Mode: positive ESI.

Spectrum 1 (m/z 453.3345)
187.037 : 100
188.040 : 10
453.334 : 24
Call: Ion formula probably C28H46NaO3+. Confidence 0.58. Observed at 399 s.
Peaks:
- 453.334 precursor
- 187.037 C9H8NaO3+
Structure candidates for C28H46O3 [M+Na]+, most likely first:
- Cc1c(O)cc2c(c1C=O)OC(C)(CCCC(C)CCCC(C)CCCC(C)C)CC2: 0.11
- Cc1cc(O)c(C=O)c2c1OC(C)(CCCC(C)CCCC(C)CCCC(C)C)CC2: 0.10
- CC(=O)c1c(O)ccc2c1OC(C)(CCCC(C)CCCC(C)CCCC(C)C)CC2: 0.06
- CC(=O)c1cc2c(cc1O)OC(C)(CCCC(C)CCCC(C)CCCC(C)C)CC2: 0.04
- none of these: 0.69

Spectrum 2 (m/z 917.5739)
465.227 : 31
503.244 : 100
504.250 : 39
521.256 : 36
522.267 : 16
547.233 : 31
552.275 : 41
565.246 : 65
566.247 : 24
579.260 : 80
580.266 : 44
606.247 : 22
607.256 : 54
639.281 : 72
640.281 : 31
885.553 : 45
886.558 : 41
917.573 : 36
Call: No confident match or formula. Observed at 403 s.

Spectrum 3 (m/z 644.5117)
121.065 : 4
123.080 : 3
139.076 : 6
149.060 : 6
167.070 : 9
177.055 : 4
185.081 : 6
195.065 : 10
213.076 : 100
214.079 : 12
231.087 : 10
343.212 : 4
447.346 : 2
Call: Likely formula C36H66O8 ([M+NH4]+, ion C36H70NO8+). Confidence 0.78. Observed at 399 s.
Peaks:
- 231.087 C10H15O6+
- 213.076 C10H13O5+
- 195.065 C10H11O4+
- 185.081 C9H13O4+
- 177.055 C10H9O3+
- 167.070 C9H11O3+
- 149.060 C9H9O2+
- 139.076 C8H11O2+

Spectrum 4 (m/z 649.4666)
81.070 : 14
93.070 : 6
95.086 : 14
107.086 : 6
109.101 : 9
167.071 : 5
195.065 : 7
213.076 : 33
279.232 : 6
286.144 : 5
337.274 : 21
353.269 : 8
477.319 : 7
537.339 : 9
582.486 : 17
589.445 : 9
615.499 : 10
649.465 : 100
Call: Likely formula C36H66O8 ([M+Na]+, ion C36H66NaO8+). A better scan would help confirm this. Confidence 0.85. Observed at 399 s.
Peaks:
- 649.465 precursor
- 589.445 C34H62NaO6+ (C2H4O2 lost)
- 537.339 C28H50NaO8+
- 477.319 C26H46NaO6+
- 279.232 C18H31O2+
- 213.076 C10H13O5+
- 195.065 C10H11O4+
- 167.071 C9H11O3+
- 109.101 C8H13+
- 107.086 C8H11+
- 95.086 C7H11+
- 93.070 C7H9+
- 81.070 C6H9+

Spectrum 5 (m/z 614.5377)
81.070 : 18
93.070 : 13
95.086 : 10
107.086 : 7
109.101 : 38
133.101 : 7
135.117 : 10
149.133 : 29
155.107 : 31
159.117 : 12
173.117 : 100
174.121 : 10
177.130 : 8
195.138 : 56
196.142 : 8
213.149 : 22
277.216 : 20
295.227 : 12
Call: Candidate ion formulas, none certain: C36H72NO6+ (90% of fragment height). Fragments with one fitting formula: 159.117 C12H15+, 149.133 C11H17+, 135.117 C10H15+, 133.101 C10H13+, 109.101 C8H13+, 107.086 C8H11+, 95.086 C7H11+, 93.070 C7H9+, 81.070 C6H9+. Observed at 402 s.

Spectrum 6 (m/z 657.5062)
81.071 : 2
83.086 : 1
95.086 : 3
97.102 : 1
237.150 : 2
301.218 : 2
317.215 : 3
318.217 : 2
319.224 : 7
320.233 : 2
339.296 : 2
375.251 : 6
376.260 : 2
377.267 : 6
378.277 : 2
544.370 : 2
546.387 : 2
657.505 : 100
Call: Ion formula probably C39H70NaO6+. Observed at 403 s.
Peaks:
- 657.505 precursor
- 546.387 C31H55NaO6+•
- 378.277 C23H38O4+•
- 375.251 C21H36NaO4+
- 319.224 C18H32NaO3+
- 97.102 C7H13+
- 95.086 C7H11+
- 83.086 C6H11+
- 81.071 C6H9+

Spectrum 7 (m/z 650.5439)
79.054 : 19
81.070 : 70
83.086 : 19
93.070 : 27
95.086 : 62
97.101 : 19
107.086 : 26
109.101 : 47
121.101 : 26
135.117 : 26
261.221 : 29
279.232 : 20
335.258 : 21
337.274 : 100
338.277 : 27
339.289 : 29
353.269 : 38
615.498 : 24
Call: Fragments with one fitting formula: 135.117 C10H15+, 121.101 C9H13+, 109.101 C8H13+, 107.086 C8H11+, 97.101 C7H13+, 95.086 C7H11+, 93.070 C7H9+, 83.086 C6H11+, 81.070 C6H9+, 79.054 C6H7+. Observed at 401 s.

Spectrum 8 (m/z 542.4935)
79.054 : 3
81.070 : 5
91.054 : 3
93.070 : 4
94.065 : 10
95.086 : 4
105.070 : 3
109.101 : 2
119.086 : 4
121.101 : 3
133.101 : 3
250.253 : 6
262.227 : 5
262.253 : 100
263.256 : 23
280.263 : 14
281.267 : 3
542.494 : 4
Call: A weak lead: Cer 36:4;O2, C36H65NO3, [M+H-H2O]+. Confidence 0.61. Observed at 400 s.
Peaks:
- 542.494 precursor
- 280.263 C18H34NO+
- 262.253 C18H32N+
- 250.253 C17H32N+
- 95.086 C7H11+
- 94.065 C6H8N+
- 93.070 C7H9+
- 81.070 C6H9+

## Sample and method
Organism: Zea mays
Acquired on: Q-Exactive
Preparation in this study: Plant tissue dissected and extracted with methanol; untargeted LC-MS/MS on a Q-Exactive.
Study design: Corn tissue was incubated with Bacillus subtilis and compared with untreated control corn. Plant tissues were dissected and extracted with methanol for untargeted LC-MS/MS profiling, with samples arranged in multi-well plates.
Material: corn plant tissue
Extract: methanol
Treatment: untreated control
Study: Corn-Bacillus Interaction V
Repository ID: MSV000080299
